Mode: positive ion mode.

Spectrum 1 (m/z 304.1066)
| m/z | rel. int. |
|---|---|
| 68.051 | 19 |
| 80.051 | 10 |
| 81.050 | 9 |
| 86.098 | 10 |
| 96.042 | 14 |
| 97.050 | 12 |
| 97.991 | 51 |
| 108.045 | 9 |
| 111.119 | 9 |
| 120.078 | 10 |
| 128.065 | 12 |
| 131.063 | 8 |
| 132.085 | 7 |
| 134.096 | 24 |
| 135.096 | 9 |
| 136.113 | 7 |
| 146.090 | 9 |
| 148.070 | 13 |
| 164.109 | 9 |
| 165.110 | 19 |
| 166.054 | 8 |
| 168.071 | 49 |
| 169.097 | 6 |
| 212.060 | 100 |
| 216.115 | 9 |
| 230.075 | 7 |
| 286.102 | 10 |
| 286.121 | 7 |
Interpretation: Small ions: 136.113 C9H14N+, 134.096 C9H12N+, 97.050 C3H5N4+. RT 8.3 min.

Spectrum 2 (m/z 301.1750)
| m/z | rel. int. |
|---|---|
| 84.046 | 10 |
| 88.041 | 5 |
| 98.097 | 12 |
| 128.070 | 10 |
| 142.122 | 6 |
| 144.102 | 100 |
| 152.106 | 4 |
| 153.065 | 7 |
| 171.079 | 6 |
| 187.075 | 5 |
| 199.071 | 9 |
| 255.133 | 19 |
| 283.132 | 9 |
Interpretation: Tentative composition C14H25N2O5+. RT 8.4 min.
Assigned peaks: 84.046 C4H6NO+ | 98.097 C6H12N+ | 128.070 C6H10NO2+ | 142.122 C8H16NO+ | 144.102 C7H14NO2+ | 152.106 C9H14NO+ | 187.075 C12H11O2+ | 199.071 C8H11N2O4+ | 255.133 C12H19N2O4+

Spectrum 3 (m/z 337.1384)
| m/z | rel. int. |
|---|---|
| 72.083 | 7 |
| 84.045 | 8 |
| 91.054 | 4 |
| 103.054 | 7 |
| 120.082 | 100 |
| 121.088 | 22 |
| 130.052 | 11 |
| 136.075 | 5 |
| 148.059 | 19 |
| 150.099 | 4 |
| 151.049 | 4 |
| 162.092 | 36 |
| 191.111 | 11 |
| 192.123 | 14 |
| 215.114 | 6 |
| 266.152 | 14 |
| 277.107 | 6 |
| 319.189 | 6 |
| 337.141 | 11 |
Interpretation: Likely formula C16H20N2O6 ([M+H]+, ion C16H21N2O6+). Likely class: Carboxylic acids and derivatives. RT 8.4 min.
Assigned peaks: 84.045 C4H6NO+ | 91.054 C7H7+ | 103.054 C8H7+ | 120.082 C8H10N+ | 136.075 C8H10NO+ | 151.049 C7H7N2O2+ | 162.092 C10H12NO+ | 277.107 C15H17O5+ | 337.141 C16H21N2O6+ (precursor)
Chance of each structure for C16H20N2O6 [M+H]+: CC(=O)NC(Cc1ccccc1)C(=O)NC(CCC(=O)O)C(=O)O: 38% | COC(=O)C(Cc1ccccc1)NC(=O)C(NC=O)C(C)C(=O)O: 4% | other: 58%

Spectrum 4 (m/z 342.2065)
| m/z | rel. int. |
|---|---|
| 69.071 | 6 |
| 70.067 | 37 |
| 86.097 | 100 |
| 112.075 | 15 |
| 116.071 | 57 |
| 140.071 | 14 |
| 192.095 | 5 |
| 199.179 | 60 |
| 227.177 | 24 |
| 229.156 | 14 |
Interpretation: Small ions: 140.071 C7H10NO2+, 116.071 C5H10NO2+, 86.097 C5H12N+. Possible markers: 86.097 (leucine or isoleucine immonium). RT 8.4 min.

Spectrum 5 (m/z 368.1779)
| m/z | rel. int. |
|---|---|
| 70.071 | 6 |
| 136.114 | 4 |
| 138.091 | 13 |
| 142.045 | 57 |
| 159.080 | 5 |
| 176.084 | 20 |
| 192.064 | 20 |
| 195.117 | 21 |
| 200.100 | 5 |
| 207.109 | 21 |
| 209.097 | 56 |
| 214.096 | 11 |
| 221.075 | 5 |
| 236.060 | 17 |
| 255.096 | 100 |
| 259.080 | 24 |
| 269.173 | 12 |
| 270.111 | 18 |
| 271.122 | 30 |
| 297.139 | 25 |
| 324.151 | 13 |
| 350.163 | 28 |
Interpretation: Candidate ion formulas, none certain: C17H26N3O6+ 0.11. RT 8.4 min.

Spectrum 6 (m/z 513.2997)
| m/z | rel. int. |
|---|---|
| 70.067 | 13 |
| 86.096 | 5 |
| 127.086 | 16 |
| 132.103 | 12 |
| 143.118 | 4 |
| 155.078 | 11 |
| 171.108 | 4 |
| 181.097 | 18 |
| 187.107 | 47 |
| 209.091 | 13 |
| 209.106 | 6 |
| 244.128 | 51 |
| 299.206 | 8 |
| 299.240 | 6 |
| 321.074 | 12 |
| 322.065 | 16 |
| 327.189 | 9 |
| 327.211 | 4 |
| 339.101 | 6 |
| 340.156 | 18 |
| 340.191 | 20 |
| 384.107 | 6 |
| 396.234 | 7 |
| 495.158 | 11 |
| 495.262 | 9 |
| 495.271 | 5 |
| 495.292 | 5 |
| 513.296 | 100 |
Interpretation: Precursor loses H2O to 495.292. Small ions: 86.096 C5H12N+. RT 8.4 min.

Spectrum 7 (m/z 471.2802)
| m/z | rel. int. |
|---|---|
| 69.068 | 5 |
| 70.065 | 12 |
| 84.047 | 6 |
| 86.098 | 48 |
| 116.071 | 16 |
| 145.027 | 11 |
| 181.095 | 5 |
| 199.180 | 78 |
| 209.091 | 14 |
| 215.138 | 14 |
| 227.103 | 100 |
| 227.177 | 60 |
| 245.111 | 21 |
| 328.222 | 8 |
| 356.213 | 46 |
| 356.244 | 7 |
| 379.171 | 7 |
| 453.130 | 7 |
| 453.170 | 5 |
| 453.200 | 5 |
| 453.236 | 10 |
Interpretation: Small ions: 116.071 C5H10NO2+, 70.065 C4H8N+. RT 8.4 min.

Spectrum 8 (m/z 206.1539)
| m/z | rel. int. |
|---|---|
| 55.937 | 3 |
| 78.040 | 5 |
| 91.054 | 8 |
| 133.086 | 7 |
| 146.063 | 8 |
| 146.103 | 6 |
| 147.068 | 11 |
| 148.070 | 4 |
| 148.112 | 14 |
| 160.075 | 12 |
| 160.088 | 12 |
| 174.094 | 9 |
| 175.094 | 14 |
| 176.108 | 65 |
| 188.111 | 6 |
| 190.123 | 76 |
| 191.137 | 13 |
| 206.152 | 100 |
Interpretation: Candidate ion formulas, none certain: C13H20NO+ 0.80. Top candidate: [M+H]+ of C13H19NO. Under C13H20NO+: main product ions: 190.123 C12H16NO+, 176.108 C11H14NO+, 148.112 C10H14N+, 91.054 C7H7+. RT 8.4 min.

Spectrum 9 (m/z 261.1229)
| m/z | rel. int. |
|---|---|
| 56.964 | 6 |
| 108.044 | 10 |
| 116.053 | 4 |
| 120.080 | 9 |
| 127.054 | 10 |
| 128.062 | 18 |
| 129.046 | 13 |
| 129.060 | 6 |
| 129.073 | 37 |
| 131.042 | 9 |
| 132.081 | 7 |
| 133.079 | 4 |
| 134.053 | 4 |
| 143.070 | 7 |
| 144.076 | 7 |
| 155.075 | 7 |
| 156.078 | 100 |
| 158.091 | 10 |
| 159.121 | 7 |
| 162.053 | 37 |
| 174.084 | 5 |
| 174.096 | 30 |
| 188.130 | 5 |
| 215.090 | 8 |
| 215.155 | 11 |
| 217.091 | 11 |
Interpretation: Likely formula C14H16N2O3 ([M+H]+, ion C14H17N2O3+). RT 8.4 min.
Assigned peaks: 108.044 C6H6NO+ | 120.080 C8H10N+ | 127.054 C10H7+ | 129.046 C8H5N2+ | 132.081 C9H10N+ | 143.070 C7H11O3+

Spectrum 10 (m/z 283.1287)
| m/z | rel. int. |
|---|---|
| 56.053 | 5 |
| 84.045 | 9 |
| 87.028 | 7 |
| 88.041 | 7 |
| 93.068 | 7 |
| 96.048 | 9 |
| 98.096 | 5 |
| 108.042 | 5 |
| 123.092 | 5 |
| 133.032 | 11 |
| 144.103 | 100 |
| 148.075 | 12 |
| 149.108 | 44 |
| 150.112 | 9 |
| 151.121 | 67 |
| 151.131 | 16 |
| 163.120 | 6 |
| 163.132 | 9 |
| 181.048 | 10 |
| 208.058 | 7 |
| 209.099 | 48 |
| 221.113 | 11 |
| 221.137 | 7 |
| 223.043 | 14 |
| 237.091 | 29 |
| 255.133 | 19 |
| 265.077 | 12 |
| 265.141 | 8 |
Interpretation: Small ions: 123.092 C7H11N2+, 88.041 C3H6NO2+, 84.045 C4H6NO+. RT 8.4 min.

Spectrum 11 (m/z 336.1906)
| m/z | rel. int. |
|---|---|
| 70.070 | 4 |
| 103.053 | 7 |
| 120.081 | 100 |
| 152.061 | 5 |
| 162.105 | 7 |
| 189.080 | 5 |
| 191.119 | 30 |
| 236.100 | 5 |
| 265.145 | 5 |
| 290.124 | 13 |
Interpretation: [M+H]+ of C17H25N3O4; a weak lead is Ala-Phe-Val, CC(N)C(=O)NC(Cc1ccccc1)C(=O)NC(C(=O)O)C(C)C or something close to it. RT 8.4 min.
Assigned peaks: 120.081 C8H10N+ | 191.119 C11H15N2O+ | 265.145 C15H21O4+
Chance of each structure for C17H25N3O4 [M+H]+: Ala-Phe-Val, CC(N)C(=O)NC(Cc1ccccc1)C(=O)NC(C(=O)O)C(C)C: 32% | other: 68%

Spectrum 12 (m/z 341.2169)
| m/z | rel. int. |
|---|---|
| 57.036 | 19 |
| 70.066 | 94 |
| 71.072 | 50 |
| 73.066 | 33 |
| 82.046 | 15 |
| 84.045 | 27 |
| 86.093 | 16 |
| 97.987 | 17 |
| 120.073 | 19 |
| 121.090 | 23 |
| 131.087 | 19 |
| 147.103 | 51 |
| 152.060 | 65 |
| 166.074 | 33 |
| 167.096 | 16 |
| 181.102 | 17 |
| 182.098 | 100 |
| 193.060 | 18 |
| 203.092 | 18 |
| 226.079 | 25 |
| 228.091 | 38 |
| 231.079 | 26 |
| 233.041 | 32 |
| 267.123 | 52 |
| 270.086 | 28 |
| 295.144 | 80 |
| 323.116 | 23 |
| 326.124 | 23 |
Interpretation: Small ions: 84.045 C4H6NO+, 73.066 C4H9O+, 70.066 C4H8N+. Possible markers: 84.045 (glutamate or glutamine fragment), 70.066 (proline immonium). RT 8.4 min.

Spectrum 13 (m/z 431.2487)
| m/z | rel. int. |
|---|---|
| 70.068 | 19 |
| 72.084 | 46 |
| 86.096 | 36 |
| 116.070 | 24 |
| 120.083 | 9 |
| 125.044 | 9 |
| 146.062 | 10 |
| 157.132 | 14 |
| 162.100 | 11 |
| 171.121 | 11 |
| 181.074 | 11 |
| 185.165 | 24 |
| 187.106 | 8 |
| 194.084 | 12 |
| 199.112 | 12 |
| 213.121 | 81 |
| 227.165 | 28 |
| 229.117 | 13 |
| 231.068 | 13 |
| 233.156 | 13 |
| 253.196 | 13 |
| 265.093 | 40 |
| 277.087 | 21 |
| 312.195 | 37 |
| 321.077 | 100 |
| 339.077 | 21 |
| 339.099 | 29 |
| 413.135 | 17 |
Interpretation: Small ions: 116.070 C5H10NO2+, 86.096 C5H12N+. Possible markers: 86.096 (leucine or isoleucine immonium). RT 8.4 min.

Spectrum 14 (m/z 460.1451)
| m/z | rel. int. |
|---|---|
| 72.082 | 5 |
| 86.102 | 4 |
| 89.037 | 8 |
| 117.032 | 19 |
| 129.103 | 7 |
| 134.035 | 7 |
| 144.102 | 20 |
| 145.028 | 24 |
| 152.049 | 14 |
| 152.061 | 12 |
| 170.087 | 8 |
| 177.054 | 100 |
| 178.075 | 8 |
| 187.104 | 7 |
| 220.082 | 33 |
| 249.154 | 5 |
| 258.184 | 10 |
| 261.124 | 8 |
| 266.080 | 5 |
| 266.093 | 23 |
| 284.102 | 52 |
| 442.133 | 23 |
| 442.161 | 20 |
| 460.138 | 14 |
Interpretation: Small ions: 129.103 C6H13N2O+, 72.082 C4H10N+. RT 8.4 min.

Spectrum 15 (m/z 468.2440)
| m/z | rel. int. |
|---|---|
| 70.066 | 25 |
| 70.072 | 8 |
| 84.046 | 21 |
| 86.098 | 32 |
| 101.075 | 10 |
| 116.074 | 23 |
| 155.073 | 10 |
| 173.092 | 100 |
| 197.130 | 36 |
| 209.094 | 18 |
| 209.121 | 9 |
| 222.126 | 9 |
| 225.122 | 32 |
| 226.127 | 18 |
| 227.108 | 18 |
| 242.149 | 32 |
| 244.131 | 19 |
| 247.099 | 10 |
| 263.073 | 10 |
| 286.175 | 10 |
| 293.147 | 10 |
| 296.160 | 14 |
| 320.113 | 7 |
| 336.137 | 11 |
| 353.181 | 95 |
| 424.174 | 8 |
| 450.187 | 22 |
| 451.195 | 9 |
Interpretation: Tentative composition C21H34N5O7+. RT 8.4 min.
Assigned peaks: 70.066 C4H8N+ | 173.092 C7H13N2O3+ | 197.130 C10H17N2O2+ | 227.108 C15H15O2+ | 242.149 C11H20N3O3+ | 247.099 C15H11N4+ | 286.175 C13H24N3O4+ | 296.160 C14H22N3O4+ | 320.113 C16H18NO6+ | 336.137 C19H18N3O3+ | 353.181 C16H25N4O5+

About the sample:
Source given for the study: vinegar
Mass spectrometer: Agilent 5977B,  TripleTOF5600
Material: commercial vinegar
Data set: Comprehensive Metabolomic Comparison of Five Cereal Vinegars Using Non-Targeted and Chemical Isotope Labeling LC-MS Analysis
